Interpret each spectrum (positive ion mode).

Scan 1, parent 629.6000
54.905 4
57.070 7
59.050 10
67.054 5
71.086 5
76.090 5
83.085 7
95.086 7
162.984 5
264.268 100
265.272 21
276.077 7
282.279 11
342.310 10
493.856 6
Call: Low-mass fragments fit 95.086 C7H11+, 83.085 C6H11+, 71.086 C5H11+, 59.050 C3H7O+, 57.070 C4H9+. RT = 9.1 min

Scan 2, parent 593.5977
151.925 6
199.107 7
240.027 8
309.328 11
310.310 100 C20H40NO+
327.335 15
411.731 8
Call: Best ion formula, uncertain: C38H77N2O2+. The call may need more than this one scan. RT = 11.3 min.
Possible structures for C38H76N2O2 [M+H]+ (probability): CCCCCCCCCCCCCCCCCC(=O)NCCNC(=O)CCCCCCCCCCCCCCCCC, p=0.41; not listed, p=0.59

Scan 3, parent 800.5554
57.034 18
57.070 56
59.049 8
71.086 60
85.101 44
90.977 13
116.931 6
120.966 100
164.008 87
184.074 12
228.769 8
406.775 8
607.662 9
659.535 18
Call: Low-mass fragments fit 85.101 C6H13+, 71.086 C5H11+, 59.049 C3H7O+, 57.070 C4H9+, 57.034 C3H5O+. RT = 11.8 min

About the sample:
Sample origin: Mus musculus
Acquired on: Q Exactive
Preparation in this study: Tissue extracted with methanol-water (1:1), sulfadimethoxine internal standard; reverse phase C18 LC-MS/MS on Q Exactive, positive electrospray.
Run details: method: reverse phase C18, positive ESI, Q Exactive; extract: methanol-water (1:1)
Project: ABX 3D Mouse Plates 1-16
MassIVE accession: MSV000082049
